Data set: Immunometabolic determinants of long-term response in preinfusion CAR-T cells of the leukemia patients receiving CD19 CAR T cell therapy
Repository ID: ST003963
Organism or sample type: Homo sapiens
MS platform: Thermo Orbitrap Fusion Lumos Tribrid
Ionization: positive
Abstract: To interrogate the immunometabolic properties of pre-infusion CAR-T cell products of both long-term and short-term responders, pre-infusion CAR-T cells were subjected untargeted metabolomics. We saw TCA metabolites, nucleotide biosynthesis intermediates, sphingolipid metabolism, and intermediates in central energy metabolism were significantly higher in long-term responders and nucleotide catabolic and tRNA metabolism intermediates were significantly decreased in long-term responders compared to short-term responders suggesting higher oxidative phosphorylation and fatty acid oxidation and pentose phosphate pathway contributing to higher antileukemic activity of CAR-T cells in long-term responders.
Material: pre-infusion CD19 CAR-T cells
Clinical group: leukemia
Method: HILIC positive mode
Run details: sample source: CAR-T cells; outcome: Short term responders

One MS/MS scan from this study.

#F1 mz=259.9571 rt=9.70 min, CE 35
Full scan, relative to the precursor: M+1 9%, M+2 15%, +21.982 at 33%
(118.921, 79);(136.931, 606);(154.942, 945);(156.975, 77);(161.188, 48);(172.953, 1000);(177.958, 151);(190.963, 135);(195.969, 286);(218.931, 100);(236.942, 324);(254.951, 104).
Reads as inorganic or metal-containing ion. Estimated probability 0.80.
